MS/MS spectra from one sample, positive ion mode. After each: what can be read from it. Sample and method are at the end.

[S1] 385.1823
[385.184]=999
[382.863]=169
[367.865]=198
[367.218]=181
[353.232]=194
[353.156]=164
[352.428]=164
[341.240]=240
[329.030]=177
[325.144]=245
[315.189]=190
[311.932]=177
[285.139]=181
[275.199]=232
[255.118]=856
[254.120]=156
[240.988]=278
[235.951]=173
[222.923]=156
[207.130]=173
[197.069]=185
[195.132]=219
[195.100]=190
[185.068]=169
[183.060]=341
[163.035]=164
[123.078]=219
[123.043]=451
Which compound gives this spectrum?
Mass differences fit CH4O to 353.156. Retention time: 5.2 min.

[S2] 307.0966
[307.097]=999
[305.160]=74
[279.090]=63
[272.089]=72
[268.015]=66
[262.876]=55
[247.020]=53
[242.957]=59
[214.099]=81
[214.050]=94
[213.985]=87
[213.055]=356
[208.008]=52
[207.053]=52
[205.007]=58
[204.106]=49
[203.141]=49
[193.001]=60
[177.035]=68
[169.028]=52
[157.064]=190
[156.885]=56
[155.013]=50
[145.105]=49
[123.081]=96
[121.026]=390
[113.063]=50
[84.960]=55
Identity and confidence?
Best ion formula, uncertain: C19H15O4+. Retention time: 5.7 min.

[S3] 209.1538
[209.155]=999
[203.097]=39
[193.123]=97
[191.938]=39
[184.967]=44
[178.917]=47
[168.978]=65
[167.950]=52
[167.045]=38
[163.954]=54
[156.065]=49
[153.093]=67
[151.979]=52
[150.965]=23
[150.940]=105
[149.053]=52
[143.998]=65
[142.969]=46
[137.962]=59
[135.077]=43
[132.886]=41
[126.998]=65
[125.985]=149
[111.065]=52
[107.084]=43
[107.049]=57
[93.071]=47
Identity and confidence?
Best ion formula, uncertain: C13H21O2+. This scan alone may not settle the call. Retention time: 5.9 min.

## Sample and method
Instrument: maXis 4G
Study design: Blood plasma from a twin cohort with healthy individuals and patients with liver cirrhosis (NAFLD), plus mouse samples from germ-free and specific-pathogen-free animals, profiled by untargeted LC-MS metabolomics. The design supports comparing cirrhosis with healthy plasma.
This injection: run type: blank
Title: Nobel twin study blood plasma
MassIVE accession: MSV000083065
